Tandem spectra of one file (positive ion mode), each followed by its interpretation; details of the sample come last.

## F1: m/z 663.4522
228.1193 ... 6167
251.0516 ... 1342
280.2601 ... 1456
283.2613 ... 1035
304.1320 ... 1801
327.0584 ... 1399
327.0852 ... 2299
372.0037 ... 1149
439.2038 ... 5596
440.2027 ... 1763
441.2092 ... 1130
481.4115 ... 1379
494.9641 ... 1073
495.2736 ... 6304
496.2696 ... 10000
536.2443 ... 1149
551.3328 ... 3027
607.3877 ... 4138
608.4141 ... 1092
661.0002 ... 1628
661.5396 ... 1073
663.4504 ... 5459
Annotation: Mass differences fit C4H8 to 607.3877. Peaks explained: 607.3877 C38H56O4P+, 551.3328 C34H48O4P+, 439.2038 C26H32O4P+. Ion C42H64O4P+, likely [M+H]+ of C42H63O4P; structure open. Retention time: 569 s.

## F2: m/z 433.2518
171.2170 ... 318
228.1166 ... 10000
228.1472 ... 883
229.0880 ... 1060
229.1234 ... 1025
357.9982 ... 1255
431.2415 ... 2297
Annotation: Likely Dexpanthenol, CC(C)(CO)C(O)C(=O)NCCCO (C9H19NO4, [2M+Na]+). Another ion of the same compound would help confirm this. Estimated probability 0.78. Retention time: 574 s.

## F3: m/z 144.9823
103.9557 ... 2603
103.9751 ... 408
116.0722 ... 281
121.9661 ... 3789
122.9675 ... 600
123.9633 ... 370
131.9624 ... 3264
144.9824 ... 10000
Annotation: Best ion formula, uncertain: C5H2N2NaS+. This scan alone may not settle the call. Retention time: 575 s.

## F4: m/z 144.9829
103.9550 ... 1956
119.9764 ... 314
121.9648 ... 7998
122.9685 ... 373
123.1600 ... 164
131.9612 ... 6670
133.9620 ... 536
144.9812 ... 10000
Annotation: Best ion formula, uncertain: C5H2N2NaS+. This scan alone may not settle the call. Some main peaks are unassigned, so the spectrum may be mixed. Retention time: 576 s.

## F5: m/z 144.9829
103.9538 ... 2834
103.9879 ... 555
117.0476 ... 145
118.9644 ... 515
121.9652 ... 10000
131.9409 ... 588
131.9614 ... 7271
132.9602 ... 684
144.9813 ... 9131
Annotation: Best ion formula, uncertain: C5H2N2NaS+. This scan alone may not settle the call. Some main peaks are unassigned, so the spectrum may be mixed. Retention time: 577 s.

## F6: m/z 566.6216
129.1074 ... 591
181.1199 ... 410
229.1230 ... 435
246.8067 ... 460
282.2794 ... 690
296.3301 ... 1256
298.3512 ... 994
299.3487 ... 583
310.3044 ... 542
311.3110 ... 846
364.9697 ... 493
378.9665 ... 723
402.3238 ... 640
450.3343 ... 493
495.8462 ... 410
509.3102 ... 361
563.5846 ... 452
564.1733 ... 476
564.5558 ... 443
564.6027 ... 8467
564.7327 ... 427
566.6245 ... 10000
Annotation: Candidate ion formulas, none certain: C38H80NO+ (28% of fragment height). Retention time: 586 s.

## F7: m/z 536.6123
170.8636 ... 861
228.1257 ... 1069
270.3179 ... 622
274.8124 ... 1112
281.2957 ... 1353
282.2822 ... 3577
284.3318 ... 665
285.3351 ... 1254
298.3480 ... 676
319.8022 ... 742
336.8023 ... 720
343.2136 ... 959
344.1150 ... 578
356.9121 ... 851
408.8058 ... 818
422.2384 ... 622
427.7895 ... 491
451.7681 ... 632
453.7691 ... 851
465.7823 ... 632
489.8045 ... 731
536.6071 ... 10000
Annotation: Best ion formula, uncertain: C37H78N+. This scan alone may not settle the call. Retention time: 587 s.

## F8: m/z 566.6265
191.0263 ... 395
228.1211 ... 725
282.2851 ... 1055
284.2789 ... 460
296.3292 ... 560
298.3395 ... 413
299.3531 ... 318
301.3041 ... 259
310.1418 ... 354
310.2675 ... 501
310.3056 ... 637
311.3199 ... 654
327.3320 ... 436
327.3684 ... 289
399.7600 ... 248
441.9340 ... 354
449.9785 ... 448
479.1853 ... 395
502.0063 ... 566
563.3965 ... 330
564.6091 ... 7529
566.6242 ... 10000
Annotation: Candidate ion formulas, none certain: C38H80NO+ (32% of fragment height). Retention time: 589 s.

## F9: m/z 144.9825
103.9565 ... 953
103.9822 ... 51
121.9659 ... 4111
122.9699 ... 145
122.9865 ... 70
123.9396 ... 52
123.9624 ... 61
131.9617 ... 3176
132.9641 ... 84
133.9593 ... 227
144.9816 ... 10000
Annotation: Likely inorganic or metal-containing ion. Estimated probability 0.80. Retention time: 594 s.

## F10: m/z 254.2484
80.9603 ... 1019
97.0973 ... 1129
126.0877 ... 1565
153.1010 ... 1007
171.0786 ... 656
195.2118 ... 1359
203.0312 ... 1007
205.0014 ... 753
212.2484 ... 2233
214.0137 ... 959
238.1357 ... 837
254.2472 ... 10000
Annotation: Best ion formula, uncertain: C16H32NO+. This scan alone may not settle the call. Retention time: 595 s.

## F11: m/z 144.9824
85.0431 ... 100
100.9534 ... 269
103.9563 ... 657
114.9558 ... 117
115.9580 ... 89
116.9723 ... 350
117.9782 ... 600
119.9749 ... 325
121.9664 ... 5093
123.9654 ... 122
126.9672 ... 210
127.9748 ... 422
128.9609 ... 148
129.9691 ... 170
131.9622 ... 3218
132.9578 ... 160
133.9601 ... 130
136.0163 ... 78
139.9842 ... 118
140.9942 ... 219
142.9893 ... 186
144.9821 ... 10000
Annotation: Likely inorganic or metal-containing ion. Estimated probability 0.80. Retention time: 598 s.

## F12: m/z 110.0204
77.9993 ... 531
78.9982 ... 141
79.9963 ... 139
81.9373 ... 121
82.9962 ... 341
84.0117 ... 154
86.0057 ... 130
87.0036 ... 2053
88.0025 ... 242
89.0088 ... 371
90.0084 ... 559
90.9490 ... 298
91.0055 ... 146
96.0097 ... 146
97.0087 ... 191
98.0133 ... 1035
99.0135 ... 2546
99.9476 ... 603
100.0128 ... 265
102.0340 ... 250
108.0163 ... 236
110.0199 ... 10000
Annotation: Reads as magnesium adduct ion (MgC2H7O2Na+). This scan alone may not settle the call. Estimated probability 0.80. Retention time: 599 s.

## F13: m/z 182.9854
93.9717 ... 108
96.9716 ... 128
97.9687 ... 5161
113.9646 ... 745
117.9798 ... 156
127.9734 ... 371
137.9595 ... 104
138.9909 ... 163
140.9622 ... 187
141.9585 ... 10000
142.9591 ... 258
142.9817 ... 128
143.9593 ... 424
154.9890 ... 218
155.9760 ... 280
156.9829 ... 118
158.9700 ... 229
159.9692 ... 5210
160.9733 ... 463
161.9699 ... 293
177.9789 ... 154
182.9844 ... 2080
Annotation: Likely inorganic or metal-containing ion. Estimated probability 0.80. Retention time: 599 s.

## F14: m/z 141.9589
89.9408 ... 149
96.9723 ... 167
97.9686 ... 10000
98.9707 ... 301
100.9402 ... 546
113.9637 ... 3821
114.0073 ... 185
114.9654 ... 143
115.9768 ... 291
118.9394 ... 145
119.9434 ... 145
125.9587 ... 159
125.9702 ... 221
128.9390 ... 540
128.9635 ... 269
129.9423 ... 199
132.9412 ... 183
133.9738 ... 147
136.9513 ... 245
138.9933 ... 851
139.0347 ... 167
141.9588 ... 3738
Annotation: Likely inorganic or metal-containing ion. Estimated probability 0.80. Retention time: 599 s.

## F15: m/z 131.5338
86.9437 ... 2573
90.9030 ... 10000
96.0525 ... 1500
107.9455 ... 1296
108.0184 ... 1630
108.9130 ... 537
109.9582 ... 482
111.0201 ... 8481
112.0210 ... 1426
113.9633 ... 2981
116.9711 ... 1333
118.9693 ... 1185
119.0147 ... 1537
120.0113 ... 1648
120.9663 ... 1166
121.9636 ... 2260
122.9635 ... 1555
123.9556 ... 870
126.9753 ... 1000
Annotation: Likely inorganic or metal-containing ion. This scan alone may not settle the call. Estimated probability 0.66. Retention time: 600 s.

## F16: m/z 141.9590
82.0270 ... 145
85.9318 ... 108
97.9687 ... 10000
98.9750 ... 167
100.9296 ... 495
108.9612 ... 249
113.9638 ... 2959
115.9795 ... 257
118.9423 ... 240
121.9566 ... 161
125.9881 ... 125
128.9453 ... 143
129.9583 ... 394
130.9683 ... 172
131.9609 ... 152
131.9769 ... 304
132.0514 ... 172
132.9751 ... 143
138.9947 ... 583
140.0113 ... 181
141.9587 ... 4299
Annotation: Likely inorganic or metal-containing ion. Estimated probability 0.80. Retention time: 601 s.

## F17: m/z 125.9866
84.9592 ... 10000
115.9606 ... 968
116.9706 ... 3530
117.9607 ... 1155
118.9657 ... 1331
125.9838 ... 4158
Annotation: Likely inorganic or metal-containing ion. Estimated probability 0.80. Retention time: 601 s.

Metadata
Organism: Homo sapiens
Acquired on: maXis
Preparation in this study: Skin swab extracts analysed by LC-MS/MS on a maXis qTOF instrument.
Material: skin swab extract
Title: skin swabs
